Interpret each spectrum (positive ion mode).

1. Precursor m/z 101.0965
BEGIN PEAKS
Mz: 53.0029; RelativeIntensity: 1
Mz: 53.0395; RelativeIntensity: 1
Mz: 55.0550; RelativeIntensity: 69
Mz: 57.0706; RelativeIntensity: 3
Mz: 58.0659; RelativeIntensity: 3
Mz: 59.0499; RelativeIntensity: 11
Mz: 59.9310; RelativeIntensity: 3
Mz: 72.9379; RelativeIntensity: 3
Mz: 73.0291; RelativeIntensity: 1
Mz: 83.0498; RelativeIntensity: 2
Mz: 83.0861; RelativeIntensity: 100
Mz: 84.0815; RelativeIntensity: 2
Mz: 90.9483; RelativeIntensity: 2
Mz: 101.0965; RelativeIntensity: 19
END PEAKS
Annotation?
C6H13O+; most likely C6H12O as [M+H]+. No structure assigned. Estimated probability 0.74. Retention time: 4.3 min.
Fragment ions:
- 101.0965: C6H13O+ (precursor)
- 83.0861: C6H11+ loss of H2O
- 59.0499: C3H7O+ loss of C3H6
- 55.0550: C4H7+ loss of C2H6O

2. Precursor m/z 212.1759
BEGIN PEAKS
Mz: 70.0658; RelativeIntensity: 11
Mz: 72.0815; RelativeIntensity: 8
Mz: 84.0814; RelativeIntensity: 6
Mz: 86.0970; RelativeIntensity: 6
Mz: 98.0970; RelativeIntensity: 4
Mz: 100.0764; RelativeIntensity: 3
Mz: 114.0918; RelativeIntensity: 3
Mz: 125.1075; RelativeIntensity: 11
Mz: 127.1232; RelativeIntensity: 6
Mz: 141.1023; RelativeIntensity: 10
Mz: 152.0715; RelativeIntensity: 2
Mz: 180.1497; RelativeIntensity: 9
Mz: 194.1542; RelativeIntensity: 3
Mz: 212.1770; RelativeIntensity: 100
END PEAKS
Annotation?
Best ion formula, uncertain: C11H22N3O+. Estimated probability 0.57. Retention time: 4.4 min.
Fragment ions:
- 212.1770: C11H22N3O+ (precursor)
- 180.1497: C10H18N3+ loss of CH4O
- 141.1023: C7H13N2O+ loss of C4H9N
- 127.1232: C7H15N2+ loss of C4H7NO
- 125.1075: C7H13N2+ loss of C4H9NO
- 114.0918: C6H12NO+ loss of C5H10N2
- 100.0764: C5H10NO+ loss of C6H12N2
- 98.0970: C6H12N+ loss of C5H10N2O
- 86.0970: C5H12N+ loss of C6H10N2O
- 84.0814: C5H10N+ loss of C6H12N2O
- 72.0815: C4H10N+ loss of C7H12N2O
- 70.0658: C4H8N+ loss of C7H14N2O

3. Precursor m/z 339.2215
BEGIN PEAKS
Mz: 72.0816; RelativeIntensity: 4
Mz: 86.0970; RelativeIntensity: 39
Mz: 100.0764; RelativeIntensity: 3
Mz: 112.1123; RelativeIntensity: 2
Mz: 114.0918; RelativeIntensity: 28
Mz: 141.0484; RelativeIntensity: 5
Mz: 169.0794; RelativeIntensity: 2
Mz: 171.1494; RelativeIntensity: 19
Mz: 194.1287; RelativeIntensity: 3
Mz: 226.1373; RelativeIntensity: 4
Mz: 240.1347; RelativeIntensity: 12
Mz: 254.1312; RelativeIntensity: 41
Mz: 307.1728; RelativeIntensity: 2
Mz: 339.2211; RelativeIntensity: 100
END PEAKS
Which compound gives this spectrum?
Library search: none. Formula: undetermined. By mass alone: 114.0918 C6H12NO+, 112.1123 C7H14N+, 100.0764 C5H10NO+, 86.0970 C5H12N+, 72.0816 C4H10N+. Possible markers: 86.0970 (leucine or isoleucine immonium). Retention time: 4.3 min.

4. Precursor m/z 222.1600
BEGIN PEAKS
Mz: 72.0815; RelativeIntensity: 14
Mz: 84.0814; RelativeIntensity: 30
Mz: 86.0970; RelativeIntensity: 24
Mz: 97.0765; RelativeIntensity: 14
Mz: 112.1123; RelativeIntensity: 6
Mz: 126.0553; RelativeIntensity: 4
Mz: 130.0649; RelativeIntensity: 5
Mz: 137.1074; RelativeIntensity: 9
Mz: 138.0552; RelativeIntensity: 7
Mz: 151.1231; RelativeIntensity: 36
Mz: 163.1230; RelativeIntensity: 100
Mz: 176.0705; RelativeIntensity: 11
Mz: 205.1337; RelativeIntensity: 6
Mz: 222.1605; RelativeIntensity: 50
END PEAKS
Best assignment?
Best ion formula, uncertain: C12H20N3O+. Estimated probability 0.82. Retention time: 4.2 min.
Fragment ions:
- 222.1605: C12H20N3O+ (precursor)
- 205.1337: C12H17N2O+ loss of NH3
- 163.1230: C10H15N2+ loss of C2H5NO
- 151.1231: C9H15N2+ loss of C3H5NO
- 137.1074: C8H13N2+ loss of C4H7NO
- 130.0649: C9H8N+ loss of C3H12N2O
- 112.1123: C7H14N+ loss of C5H6N2O
- 97.0765: C5H9N2+ loss of C7H11NO
- 86.0970: C5H12N+ loss of C7H8N2O
- 84.0814: C5H10N+ loss of C7H10N2O
- 72.0815: C4H10N+ loss of C8H10N2O

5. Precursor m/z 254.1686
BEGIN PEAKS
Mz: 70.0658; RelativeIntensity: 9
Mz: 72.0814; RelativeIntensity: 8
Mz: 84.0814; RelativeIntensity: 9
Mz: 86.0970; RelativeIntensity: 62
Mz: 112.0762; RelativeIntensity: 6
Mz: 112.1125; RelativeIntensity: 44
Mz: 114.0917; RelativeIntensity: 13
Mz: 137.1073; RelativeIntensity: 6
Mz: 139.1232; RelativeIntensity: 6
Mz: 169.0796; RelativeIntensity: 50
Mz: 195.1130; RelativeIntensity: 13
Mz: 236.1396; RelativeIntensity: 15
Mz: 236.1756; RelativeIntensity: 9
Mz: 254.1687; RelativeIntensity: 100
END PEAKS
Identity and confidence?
Best ion formula, uncertain: C13H24N3S+. Estimated probability 0.63. Retention time: 4.3 min.
Fragment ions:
- 254.1687: C13H24N3S+ (precursor)
- 169.0796: C8H13N2S+ loss of C5H11N
- 139.1232: C8H15N2+ loss of C5H9NS
- 137.1073: C8H13N2+ loss of C5H11NS
- 112.1125: C7H14N+ loss of C6H10N2S
- 86.0970: C5H12N+ loss of C8H12N2S
- 84.0814: C5H10N+ loss of C8H14N2S
- 72.0814: C4H10N+ loss of C9H14N2S
- 70.0658: C4H8N+ loss of C9H16N2S

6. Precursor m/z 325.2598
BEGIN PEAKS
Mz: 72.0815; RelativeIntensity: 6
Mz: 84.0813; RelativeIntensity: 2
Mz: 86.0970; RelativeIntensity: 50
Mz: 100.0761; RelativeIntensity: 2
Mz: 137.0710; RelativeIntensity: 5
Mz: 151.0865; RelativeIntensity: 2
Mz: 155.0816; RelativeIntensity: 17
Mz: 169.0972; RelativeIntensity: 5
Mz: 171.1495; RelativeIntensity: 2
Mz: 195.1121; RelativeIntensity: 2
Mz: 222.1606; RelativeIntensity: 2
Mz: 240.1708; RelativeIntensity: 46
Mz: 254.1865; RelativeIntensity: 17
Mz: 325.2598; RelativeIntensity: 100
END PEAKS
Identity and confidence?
Best ion formula, uncertain: C17H33N4O2+. Estimated probability 0.51. Retention time: 4.3 min.
Fragment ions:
- 325.2598: C17H33N4O2+ (precursor)
- 254.1865: C13H24N3O2+ loss of C4H9N
- 240.1708: C12H22N3O2+ loss of C5H11N
- 171.1495: C9H19N2O+ loss of C8H14N2O
- 169.0972: C8H13N2O2+ loss of C9H20N2
- 155.0816: C7H11N2O2+ loss of C10H22N2
- 137.0710: C7H9N2O+ loss of C10H24N2O
- 86.0970: C5H12N+
- 72.0815: C4H10N+

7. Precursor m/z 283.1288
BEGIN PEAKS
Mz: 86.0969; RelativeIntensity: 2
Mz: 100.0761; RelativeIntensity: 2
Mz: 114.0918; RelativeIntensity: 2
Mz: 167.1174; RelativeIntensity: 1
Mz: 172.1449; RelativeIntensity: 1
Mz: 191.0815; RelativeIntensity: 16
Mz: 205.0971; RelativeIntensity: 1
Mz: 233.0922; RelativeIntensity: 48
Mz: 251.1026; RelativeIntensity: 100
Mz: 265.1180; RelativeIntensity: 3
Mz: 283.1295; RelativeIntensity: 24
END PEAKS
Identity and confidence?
C13H19N2O5+; most likely C13H18N2O5 as [M+H]+. No structure assigned. Retention time: 4.2 min.

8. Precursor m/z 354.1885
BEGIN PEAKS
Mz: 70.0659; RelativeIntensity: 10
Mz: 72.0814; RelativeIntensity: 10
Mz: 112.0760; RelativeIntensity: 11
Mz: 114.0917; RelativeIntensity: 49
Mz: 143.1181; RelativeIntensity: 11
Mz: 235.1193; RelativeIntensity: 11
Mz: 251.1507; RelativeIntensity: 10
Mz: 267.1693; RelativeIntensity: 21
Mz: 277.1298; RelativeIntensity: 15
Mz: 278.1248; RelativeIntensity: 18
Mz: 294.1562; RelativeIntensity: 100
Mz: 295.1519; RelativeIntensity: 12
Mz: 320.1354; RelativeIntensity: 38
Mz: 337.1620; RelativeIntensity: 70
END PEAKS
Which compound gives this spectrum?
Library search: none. Candidate ion formulas, none certain: C14H32N3O3S2+ 0.83. The first would be C14H31N3O3S2 as [M+H]+. Assuming C14H32N3O3S2+: main product ions: 337.1620 C14H29N2O3S2+, 295.1519 C12H27N2O2S2+, 294.1562 C13H28NO2S2+, 278.1248 C12H24NO2S2+, 277.1298 C13H25O2S2+, 251.1507 C12H27OS2+, 235.1193 C11H23OS2+, 143.1181 C7H15N2O+, 114.0917 C6H12NO+, 112.0760 C6H10NO+, 72.0814 C4H10N+, 70.0659 C4H8N+. Retention time: 4.3 min.

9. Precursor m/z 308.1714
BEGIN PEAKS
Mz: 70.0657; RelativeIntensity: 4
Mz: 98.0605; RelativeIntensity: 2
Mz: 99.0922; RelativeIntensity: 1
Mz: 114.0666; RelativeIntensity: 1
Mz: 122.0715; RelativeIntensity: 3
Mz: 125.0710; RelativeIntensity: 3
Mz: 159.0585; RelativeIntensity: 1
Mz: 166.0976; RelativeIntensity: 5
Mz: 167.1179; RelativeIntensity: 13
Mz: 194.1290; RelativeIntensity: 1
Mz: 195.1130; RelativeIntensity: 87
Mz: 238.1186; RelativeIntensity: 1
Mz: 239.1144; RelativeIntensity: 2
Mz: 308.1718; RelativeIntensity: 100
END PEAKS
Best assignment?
C14H22N5O3+; most likely C14H21N5O3 as [M+H]+. No structure assigned. Estimated probability 0.79. Retention time: 4.2 min.
Fragment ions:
- 308.1718: C14H22N5O3+ (precursor)
- 195.1130: C10H15N2O2+ loss of C4H7N3O
- 167.1179: C9H15N2O+ loss of C5H7N3O2
- 166.0976: C8H12N3O+ loss of C6H10N2O2
- 70.0657: C4H8N+

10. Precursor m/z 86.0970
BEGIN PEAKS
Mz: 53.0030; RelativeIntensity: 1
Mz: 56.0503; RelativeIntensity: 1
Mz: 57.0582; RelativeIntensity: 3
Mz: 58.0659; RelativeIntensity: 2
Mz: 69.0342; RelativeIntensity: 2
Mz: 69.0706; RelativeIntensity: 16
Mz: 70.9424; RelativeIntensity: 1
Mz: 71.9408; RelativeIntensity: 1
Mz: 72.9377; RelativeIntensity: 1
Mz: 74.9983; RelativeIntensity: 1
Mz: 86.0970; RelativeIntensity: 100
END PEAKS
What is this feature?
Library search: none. Formula: undetermined. Precursor loses NH3 to 69.0706, C2H4 to 58.0659. By mass alone: 69.0706 C5H9+. Retention time: 4.3 min.

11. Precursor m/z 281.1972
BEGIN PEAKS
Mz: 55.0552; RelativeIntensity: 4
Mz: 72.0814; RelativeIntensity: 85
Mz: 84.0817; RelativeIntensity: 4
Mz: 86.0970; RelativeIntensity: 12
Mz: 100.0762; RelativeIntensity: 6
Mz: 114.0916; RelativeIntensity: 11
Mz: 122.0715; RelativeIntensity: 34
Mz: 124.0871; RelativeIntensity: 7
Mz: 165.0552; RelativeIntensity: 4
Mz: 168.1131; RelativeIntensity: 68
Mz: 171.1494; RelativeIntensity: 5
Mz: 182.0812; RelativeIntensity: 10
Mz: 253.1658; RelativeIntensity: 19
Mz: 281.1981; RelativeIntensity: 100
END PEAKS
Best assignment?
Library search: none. Formula: undetermined. Precursor loses C2H4 to 253.1658. By mass alone: 124.0871 C6H10N3+, 122.0715 C6H8N3+, 114.0916 C6H12NO+, 100.0762 C5H10NO+, 86.0970 C5H12N+, 72.0814 C4H10N+. Retention time: 4.3 min.

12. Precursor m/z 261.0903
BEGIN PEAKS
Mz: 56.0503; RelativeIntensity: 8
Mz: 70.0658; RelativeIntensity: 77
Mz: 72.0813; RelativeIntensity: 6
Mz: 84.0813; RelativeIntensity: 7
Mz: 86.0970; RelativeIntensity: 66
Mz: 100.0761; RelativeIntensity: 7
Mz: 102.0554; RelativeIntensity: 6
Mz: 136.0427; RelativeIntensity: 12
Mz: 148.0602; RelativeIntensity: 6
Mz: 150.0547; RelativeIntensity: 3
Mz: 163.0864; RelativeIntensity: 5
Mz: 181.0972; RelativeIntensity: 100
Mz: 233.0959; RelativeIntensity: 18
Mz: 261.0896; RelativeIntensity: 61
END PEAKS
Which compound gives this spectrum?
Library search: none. Formula: undetermined. Precursor loses CO to 233.0959. By mass alone: 102.0554 C4H8NO2+, 100.0761 C5H10NO+, 86.0970 C5H12N+, 84.0813 C5H10N+, 72.0813 C4H10N+, 70.0658 C4H8N+. Possible markers: 86.0970 (leucine or isoleucine immonium), 70.0658 (proline immonium). Retention time: 4.2 min.

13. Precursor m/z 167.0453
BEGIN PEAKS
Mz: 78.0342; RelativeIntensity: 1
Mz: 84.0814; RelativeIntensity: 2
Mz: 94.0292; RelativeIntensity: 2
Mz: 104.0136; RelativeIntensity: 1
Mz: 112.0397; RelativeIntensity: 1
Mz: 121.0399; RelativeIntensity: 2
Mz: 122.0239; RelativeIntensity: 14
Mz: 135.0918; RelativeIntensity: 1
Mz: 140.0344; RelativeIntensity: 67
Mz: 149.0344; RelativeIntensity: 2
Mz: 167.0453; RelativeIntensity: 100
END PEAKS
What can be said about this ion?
Tentatively 6-carbamoylpyridine-2-carboxylic acid, NC(=O)c1cccc(C(=O)O)n1 (C7H6N2O3, [M+H]+). Likely class: Pyridines and derivatives. Estimated probability 0.55. Retention time: 4.4 min.
Ranked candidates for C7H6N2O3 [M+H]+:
- 6-carbamoylpyridine-2-carboxylic acid, NC(=O)c1cccc(C(=O)O)n1: 0.55
- none of these: 0.45
Fragment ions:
- 167.0453: C7H7N2O3+ (precursor)
- 140.0344: C6H6NO3+ loss of HCN
- 122.0239: C6H4NO2+ loss of CH3NO

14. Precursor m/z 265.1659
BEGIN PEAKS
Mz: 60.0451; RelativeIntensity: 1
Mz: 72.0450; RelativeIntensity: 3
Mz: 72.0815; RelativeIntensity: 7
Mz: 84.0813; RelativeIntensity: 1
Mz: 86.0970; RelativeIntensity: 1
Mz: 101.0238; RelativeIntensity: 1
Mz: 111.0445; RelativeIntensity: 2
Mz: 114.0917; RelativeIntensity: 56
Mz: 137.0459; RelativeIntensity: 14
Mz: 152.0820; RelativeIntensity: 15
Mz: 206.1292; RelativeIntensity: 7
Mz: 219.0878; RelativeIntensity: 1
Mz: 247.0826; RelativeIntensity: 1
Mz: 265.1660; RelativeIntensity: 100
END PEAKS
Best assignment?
Best ion formula, uncertain: C13H21N4O2+. Estimated probability 0.58. Retention time: 4.3 min.
Fragment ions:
- 265.1660: C13H21N4O2+ (precursor)
- 206.1292: C11H16N3O+ loss of C2H5NO
- 152.0820: C7H10N3O+ loss of C6H11NO
- 137.0459: C5H5N4O+ loss of C8H16O
- 114.0917: C6H12NO+ loss of C7H9N3O
- 72.0815: C4H10N+ loss of C9H11N3O2
- 72.0450: C3H6NO+ loss of C10H15N3O

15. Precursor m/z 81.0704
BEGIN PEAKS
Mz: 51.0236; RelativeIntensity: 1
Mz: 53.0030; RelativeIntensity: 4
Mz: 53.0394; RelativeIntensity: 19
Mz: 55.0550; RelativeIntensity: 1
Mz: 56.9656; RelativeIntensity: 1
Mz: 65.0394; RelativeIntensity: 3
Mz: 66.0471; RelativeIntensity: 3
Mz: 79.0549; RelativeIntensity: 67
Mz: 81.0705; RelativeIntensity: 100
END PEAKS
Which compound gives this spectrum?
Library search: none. Formula: undetermined. Precursor loses C2H4 to 53.0394. By mass alone: 79.0549 C6H7+. Retention time: 4.2 min.

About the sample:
Organism or sample type: Caenorhabditis elegans
Instrument: Q Exactive HF
Material: spent medium (exo-metabolome)
Genotype: glo-1 null mutant
Method: MS2 acquisition: top5
Project: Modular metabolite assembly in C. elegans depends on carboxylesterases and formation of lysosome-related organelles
